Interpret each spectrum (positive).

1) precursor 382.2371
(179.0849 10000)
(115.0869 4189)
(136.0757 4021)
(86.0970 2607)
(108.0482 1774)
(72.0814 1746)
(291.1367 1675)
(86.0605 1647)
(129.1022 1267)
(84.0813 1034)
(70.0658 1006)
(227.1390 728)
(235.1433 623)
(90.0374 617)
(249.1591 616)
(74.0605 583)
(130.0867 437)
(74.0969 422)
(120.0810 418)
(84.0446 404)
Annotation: Fragments with one fitting formula: 136.0757 C8H10NO+, 129.1022 C6H13N2O+, 115.0869 C5H11N2O+, 86.0970 C5H12N+, 86.0605 C4H8NO+, 84.0813 C5H10N+, 74.0605 C3H8NO+, 72.0814 C4H10N+, 70.0658 C4H8N+. Commonly read as 136.0757 (tyrosine immonium), 86.0970 (leucine or isoleucine immonium), though other structures fit. It comes off at 1.5 min.

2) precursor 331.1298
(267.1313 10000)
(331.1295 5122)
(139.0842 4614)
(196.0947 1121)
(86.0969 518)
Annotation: Likely formula C12H24N2O5S ([M+Na]+, ion C12H24N2NaO5S+). Confidence 0.87. It comes off at 1.5 min.
Candidates for C12H24N2O5S [M+Na]+, with the chance of each: C[S+]([O-])CCNC(=O)CCNC(=O)C(O)C(C)(C)CO (in silico) 14%; not listed 86%
Fragment ions: m/z 331.1295 precursor; m/z 267.1313 C11H20N2NaO4+ (CH4OS lost); m/z 196.0947 C8H15NNaO3+; m/z 139.0842 C5H12N2NaO+; m/z 86.0969 C5H12N+

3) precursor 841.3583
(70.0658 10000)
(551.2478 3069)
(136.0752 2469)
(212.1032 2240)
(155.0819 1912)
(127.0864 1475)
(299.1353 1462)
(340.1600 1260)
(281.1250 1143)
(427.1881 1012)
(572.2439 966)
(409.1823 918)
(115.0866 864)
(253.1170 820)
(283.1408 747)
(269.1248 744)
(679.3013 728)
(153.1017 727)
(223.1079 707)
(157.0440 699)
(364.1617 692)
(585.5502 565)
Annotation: Fragments with one fitting formula: 155.0819 C7H11N2O2+, 115.0866 C5H11N2O+. It comes off at 1.9 min.

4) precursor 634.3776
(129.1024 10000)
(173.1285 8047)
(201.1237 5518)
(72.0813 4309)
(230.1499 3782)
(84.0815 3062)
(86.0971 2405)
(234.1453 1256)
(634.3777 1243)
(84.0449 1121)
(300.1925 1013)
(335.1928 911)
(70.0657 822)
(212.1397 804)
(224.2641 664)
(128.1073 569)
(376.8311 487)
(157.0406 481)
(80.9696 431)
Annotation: Fragments with one fitting formula: 173.1285 C8H17N2O2+, 129.1024 C6H13N2O+, 128.1073 C7H14NO+, 86.0971 C5H12N+, 84.0815 C5H10N+, 84.0449 C4H6NO+, 72.0813 C4H10N+, 70.0657 C4H8N+. Commonly read as 86.0971 (leucine or isoleucine immonium), 84.0815 (lysine or pipecolate immonium), though other structures fit. It comes off at 1.0 min.

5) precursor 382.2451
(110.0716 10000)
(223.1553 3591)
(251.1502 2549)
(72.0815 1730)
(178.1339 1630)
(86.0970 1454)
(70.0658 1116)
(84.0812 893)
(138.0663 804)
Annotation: Tentatively CCC(C)C(NC(=O)C(NC(=O)C(N)Cc1cnc[nH]1)C(C)CC)C(=O)O or a related isomer (C18H31N5O4, [M+H]+). Confidence 0.52. It comes off at 2.0 min.
Candidates for C18H31N5O4 [M+H]+, with the chance of each: CC(C)CC(NC(=O)C(CC(C)C)NC(=O)C(N)Cc1cnc[nH]1)C(=O)O 16%; CCC(C)C(NC(=O)C(CC(C)C)NC(=O)C(N)Cc1cnc[nH]1)C(=O)O 8%; CCC(C)C(NC(=O)C(NC(=O)C(N)Cc1cnc[nH]1)C(C)CC)C(=O)O 8%; CCC(C)C(NC(=O)C(N)Cc1cnc[nH]1)C(=O)NC(CC(C)C)C(=O)O 6%; not listed 62%
Fragment ions: m/z 251.1502 C12H19N4O2+; m/z 223.1553 C11H19N4O+; m/z 178.1339 C10H16N3+; m/z 138.0663 C6H8N3O+; m/z 110.0716 C5H8N3+; m/z 86.0970 C5H12N+; m/z 84.0812 C5H10N+; m/z 72.0815 C4H10N+; m/z 70.0658 C4H8N+

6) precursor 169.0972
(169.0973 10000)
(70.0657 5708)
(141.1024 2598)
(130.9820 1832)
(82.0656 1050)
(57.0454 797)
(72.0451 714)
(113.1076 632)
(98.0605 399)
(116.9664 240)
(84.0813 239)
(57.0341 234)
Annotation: [M+H]+ of C8H12N2O2; best candidate, uncertain: Cyclo(-Ala-Pro), CC1N=C(O)C2CCCN2C1=O. Likely class: Carboxylic acids and derivatives. Confidence 0.65. It comes off at 1.5 min.
Candidates for C8H12N2O2 [M+H]+, with the chance of each: Cyclo(-Ala-Pro), CC1N=C(O)C2CCCN2C1=O 65%; not listed 35%
Fragment ions: m/z 169.0973 precursor; m/z 141.1024 C7H13N2O+ (CO lost); m/z 113.1076 C6H13N2+ (C2O2 lost); m/z 98.0605 C5H8NO+ (C3H5NO lost); m/z 84.0813 C5H10N+ (C3H3NO2 lost); m/z 82.0656 C5H8N+ (C3H5NO2 lost); m/z 72.0451 C3H6NO+ (C5H7NO lost); m/z 70.0657 C4H8N+ (C4H5NO2 lost); m/z 57.0454 C2H5N2+; m/z 57.0341 C3H5O+

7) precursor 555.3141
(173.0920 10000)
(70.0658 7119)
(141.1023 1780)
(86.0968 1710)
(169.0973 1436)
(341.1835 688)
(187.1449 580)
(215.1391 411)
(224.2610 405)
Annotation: Fragments with one fitting formula: 169.0973 C8H13N2O2+, 141.1023 C7H13N2O+, 86.0968 C5H12N+, 70.0658 C4H8N+. Commonly read as 86.0968 (leucine or isoleucine immonium), 70.0658 (proline immonium), though other structures fit. It comes off at 1.5 min.

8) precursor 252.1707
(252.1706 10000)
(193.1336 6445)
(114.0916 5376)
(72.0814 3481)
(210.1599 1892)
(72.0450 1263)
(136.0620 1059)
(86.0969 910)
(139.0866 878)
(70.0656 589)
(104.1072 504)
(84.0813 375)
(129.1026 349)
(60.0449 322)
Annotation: Mass differences fit C2H2O to 210.1599. Ranked ion formulas (unconfirmed): C13H22N3O2+, score 0.80. The first would be C13H21N3O2 as [M+H]+. Under C13H22N3O2+: assigned ions: 210.1599 C11H20N3O+, 193.1336 C11H17N2O+, 139.0866 C7H11N2O+, 129.1026 C6H13N2O+, 114.0916 C6H12NO+, 104.1072 C5H14NO+, 86.0969 C5H12N+, 84.0813 C5H10N+, 72.0814 C4H10N+, 72.0450 C3H6NO+, 70.0656 C4H8N+, 60.0449 C2H6NO+. It comes off at 1.5 min.

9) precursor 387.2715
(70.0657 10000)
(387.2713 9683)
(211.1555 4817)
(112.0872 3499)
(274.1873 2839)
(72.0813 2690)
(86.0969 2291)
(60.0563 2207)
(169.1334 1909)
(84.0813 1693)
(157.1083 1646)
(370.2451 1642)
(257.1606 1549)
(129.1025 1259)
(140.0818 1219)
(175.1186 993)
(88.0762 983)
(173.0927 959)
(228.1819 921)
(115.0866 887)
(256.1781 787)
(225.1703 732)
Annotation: Likely formula C17H34N6O4 ([M+H]+, ion C17H35N6O4+). Confidence 0.98. It comes off at 1.2 min.
Candidates for C17H34N6O4 [M+H]+, with the chance of each: Arg-Val-Ile, CCC(C)C(NC(=O)C(NC(=O)C(N)CCCN=C(N)N)C(C)C)C(=O)O 17%; Arg-Val-Leu, CC(C)CC(NC(=O)C(NC(=O)C(N)CCCN=C(N)N)C(C)C)C(=O)O 9%; not listed 74%
Fragment ions: m/z 387.2713 precursor; m/z 370.2451 C17H32N5O4+ (NH3 lost); m/z 274.1873 C11H24N5O3+; m/z 257.1606 C11H21N4O3+; m/z 256.1781 C11H22N5O2+; m/z 228.1819 C10H22N5O+; m/z 211.1555 C10H19N4O+; m/z 175.1186 C6H15N4O2+; m/z 173.0927 C7H13N2O3+; m/z 169.1334 C9H17N2O+; m/z 157.1083 C6H13N4O+; m/z 140.0818 C6H10N3O+; m/z 129.1025 C6H13N2O+; m/z 115.0866 C5H11N2O+; m/z 112.0872 C5H10N3+; m/z 88.0762 C4H10NO+; m/z 86.0969 C5H12N+; m/z 84.0813 C5H10N+; m/z 72.0813 C4H10N+; m/z 70.0657 C4H8N+

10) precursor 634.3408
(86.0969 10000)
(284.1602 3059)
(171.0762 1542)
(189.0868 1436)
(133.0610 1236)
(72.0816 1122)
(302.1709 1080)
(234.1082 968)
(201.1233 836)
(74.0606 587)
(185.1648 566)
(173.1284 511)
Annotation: Fragments with one fitting formula: 86.0969 C5H12N+, 74.0606 C3H8NO+. Commonly read as 86.0969 (leucine or isoleucine immonium), though other structures fit. It comes off at 1.6 min.

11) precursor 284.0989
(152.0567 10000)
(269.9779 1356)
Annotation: [M+H]+ of C10H13N5O5; best candidate, uncertain: Guanosine, Nc1nc2c(ncn2C2OC(CO)C(O)C2O)c(=O)[nH]1. Confidence 0.65. It comes off at 1.3 min.
Candidates for C10H13N5O5 [M+H]+, with the chance of each: Guanosine, Nc1nc2c(ncn2C2OC(CO)C(O)C2O)c(=O)[nH]1 65%; not listed 35%
Fragment ions: m/z 152.0567 C5H6N5O+

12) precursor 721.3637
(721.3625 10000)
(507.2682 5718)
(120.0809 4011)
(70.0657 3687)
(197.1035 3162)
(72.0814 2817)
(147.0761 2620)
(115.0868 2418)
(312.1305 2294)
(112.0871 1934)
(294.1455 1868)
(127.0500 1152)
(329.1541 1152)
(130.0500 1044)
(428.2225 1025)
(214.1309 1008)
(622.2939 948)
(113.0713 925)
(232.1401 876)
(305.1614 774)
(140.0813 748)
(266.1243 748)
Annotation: Fragments with one fitting formula: 130.0500 C5H8NO3+, 120.0809 C8H10N+, 115.0868 C5H11N2O+, 113.0713 C5H9N2O+, 112.0871 C5H10N3+, 72.0814 C4H10N+, 70.0657 C4H8N+. Commonly read as 120.0809 (phenylalanine immonium), 70.0657 (proline immonium), though other structures fit. It comes off at 1.7 min.

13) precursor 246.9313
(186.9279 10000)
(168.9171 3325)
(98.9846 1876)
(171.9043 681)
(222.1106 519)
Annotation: Likely inorganic or metal-containing ion. Confidence 0.80. It comes off at 1.1 min.

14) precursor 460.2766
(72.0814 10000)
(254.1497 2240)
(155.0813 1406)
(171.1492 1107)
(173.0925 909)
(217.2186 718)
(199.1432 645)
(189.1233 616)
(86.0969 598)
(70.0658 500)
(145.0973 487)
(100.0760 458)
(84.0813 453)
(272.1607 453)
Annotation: Likely formula C20H37N5O7 ([M+H]+, ion C20H38N5O7+). This scan alone may not settle the call. Confidence 0.74. It comes off at 1.6 min.
Fragment ions: m/z 272.1607 C12H22N3O4+; m/z 254.1497 C12H20N3O3+; m/z 189.1233 C8H17N2O3+; m/z 173.0925 C7H13N2O3+; m/z 171.1492 C9H19N2O+; m/z 155.0813 C7H11N2O2+; m/z 145.0973 C6H13N2O2+; m/z 100.0760 C5H10NO+; m/z 86.0969 C5H12N+; m/z 84.0813 C5H10N+; m/z 72.0814 C4H10N+; m/z 70.0658 C4H8N+

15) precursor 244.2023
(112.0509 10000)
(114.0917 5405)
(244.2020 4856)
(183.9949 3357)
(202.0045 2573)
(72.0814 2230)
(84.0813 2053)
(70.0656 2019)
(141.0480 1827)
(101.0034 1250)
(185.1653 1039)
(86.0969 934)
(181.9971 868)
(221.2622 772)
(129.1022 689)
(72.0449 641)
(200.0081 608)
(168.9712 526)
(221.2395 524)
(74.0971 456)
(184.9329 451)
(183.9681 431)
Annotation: Tentative composition C12H26N3O2+. This scan alone may not settle the call. Confidence 0.84. It comes off at 1.0 min.
Fragment ions: m/z 244.2020 precursor; m/z 185.1653 C10H21N2O+ (C2H5NO lost); m/z 129.1022 C6H13N2O+; m/z 114.0917 C6H12NO+; m/z 112.0509 C4H6N3O+; m/z 86.0969 C5H12N+; m/z 84.0813 C5H10N+; m/z 74.0971 C4H12N+; m/z 72.0814 C4H10N+; m/z 72.0449 C3H6NO+; m/z 70.0656 C4H8N+

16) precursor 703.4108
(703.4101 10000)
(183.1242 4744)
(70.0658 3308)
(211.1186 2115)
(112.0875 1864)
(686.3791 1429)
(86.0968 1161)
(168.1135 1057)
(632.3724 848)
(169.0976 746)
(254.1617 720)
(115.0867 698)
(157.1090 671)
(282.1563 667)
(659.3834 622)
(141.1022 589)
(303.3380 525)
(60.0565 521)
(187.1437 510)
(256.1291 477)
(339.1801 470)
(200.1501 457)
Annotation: Fragments with one fitting formula: 169.0976 C8H13N2O2+, 168.1135 C8H14N3O+, 157.1090 C6H13N4O+, 141.1022 C7H13N2O+, 115.0867 C5H11N2O+, 112.0875 C5H10N3+, 86.0968 C5H12N+. Commonly read as 86.0968 (leucine or isoleucine immonium), though other structures fit. It comes off at 1.2 min.

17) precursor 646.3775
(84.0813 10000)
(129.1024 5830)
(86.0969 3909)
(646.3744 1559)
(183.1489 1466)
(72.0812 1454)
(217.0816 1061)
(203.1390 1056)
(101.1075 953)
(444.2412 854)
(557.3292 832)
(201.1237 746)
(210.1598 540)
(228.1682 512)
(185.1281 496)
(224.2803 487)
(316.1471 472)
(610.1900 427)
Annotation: Fragments with one fitting formula: 129.1024 C6H13N2O+, 101.1075 C5H13N2+, 86.0969 C5H12N+, 84.0813 C5H10N+, 72.0812 C4H10N+. Commonly read as 86.0969 (leucine or isoleucine immonium), 84.0813 (lysine or pipecolate immonium), though other structures fit. It comes off at 1.7 min.

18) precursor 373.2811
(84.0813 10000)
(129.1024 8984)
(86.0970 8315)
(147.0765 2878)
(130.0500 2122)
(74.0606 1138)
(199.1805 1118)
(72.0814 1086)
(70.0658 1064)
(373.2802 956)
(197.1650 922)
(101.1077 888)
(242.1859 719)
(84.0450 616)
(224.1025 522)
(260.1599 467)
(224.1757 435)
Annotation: Likely formula C18H36N4O4 ([M+H]+, ion C18H37N4O4+). Confidence 0.95. It comes off at 1.8 min.
Candidates for C18H36N4O4 [M+H]+, with the chance of each: Lys-Leu-Leu, CC(C)CC(NC(=O)C(CC(C)C)NC(=O)C(N)CCCCN)C(=O)O 8%; Lys-Leu-Ile, CCC(C)C(NC(=O)C(CC(C)C)NC(=O)C(N)CCCCN)C(=O)O 4%; Lys-Ile-Leu, CCC(C)C(NC(=O)C(N)CCCCN)C(=O)NC(CC(C)C)C(=O)O 4%; Lys-Ile-Ile, CCC(C)C(NC(=O)C(NC(=O)C(N)CCCCN)C(C)CC)C(=O)O 4%; not listed 80%
Fragment ions: m/z 373.2802 precursor; m/z 224.1757 C12H22N3O+; m/z 199.1805 C11H23N2O+; m/z 197.1650 C11H21N2O+; m/z 147.0765 C5H11N2O3+; m/z 130.0500 C5H8NO3+; m/z 129.1024 C6H13N2O+; m/z 101.1077 C5H13N2+; m/z 86.0970 C5H12N+; m/z 84.0813 C5H10N+; m/z 84.0450 C4H6NO+; m/z 74.0606 C3H8NO+; m/z 72.0814 C4H10N+; m/z 70.0658 C4H8N+

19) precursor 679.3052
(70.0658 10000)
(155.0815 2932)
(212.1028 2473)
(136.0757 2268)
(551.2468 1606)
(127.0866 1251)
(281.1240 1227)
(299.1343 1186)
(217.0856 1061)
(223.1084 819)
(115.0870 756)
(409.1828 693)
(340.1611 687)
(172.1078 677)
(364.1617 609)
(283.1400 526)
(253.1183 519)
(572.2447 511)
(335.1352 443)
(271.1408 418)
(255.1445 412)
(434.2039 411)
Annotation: Fragments with one fitting formula: 155.0815 C7H11N2O2+, 136.0757 C8H10NO+, 127.0866 C6H11N2O+, 115.0870 C5H11N2O+, 70.0658 C4H8N+. Commonly read as 136.0757 (tyrosine immonium), 70.0658 (proline immonium), though other structures fit. It comes off at 1.9 min.

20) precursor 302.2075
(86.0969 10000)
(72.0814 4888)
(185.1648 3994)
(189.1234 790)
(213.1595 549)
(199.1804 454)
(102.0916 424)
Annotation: Tentatively Ile-Val-Ala, CCC(C)C(N)C(=O)NC(C(=O)NC(C)C(=O)O)C(C)C or a related isomer (C14H27N3O4, [M+H]+). Confidence 0.51. It comes off at 1.6 min.
Candidates for C14H27N3O4 [M+H]+, with the chance of each: Ile-Val-Ala, CCC(C)C(N)C(=O)NC(C(=O)NC(C)C(=O)O)C(C)C 24%; Val-Ile-Ala, CCC(C)C(NC(=O)C(N)C(C)C)C(=O)NC(C)C(=O)O 4%; Leu-Val-Ala, CC(C)CC(N)C(=O)NC(C(=O)NC(C)C(=O)O)C(C)C 3%; not listed 69%
Fragment ions: m/z 213.1595 C11H21N2O2+ (C3H7NO2 lost); m/z 199.1804 C11H23N2O+; m/z 189.1234 C8H17N2O3+; m/z 185.1648 C10H21N2O+; m/z 102.0916 C5H12NO+; m/z 86.0969 C5H12N+; m/z 72.0814 C4H10N+

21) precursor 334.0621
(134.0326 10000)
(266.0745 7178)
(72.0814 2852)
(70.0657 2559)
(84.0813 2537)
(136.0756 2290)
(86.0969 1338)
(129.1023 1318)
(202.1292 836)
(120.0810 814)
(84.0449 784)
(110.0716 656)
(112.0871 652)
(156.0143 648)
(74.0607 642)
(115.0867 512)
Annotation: Fragments with one fitting formula: 129.1023 C6H13N2O+, 120.0810 C8H10N+, 115.0867 C5H11N2O+, 112.0871 C5H10N3+, 110.0716 C5H8N3+, 86.0969 C5H12N+, 84.0813 C5H10N+, 84.0449 C4H6NO+, 74.0607 C3H8NO+, 72.0814 C4H10N+, 70.0657 C4H8N+. Commonly read as 84.0813 (lysine or pipecolate immonium), 70.0657 (proline immonium), though other structures fit. It comes off at 0.9 min.

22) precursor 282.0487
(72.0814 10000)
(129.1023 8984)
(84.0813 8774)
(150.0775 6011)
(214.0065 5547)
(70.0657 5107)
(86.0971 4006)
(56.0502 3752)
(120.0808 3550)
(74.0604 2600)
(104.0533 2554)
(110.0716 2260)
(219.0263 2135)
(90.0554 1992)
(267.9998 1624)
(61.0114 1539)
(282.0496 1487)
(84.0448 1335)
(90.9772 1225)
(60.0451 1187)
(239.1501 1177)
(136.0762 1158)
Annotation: Fragments with one fitting formula: 150.0775 C6H8N5+, 129.1023 C6H13N2O+, 110.0716 C5H8N3+, 90.0554 C3H8NO2+, 84.0448 C4H6NO+, 74.0604 C3H8NO+, 72.0814 C4H10N+, 70.0657 C4H8N+. Commonly read as 110.0716 (histidine immonium), 70.0657 (proline immonium), though other structures fit. It comes off at 0.9 min.

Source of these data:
Species: Chlorogloeopsis fritschii PCC 6912
MS platform: Q Exactive HF
Extract: solid phase extraction
Setting: shaking flask culture
Material: culture supernatant
Dataset: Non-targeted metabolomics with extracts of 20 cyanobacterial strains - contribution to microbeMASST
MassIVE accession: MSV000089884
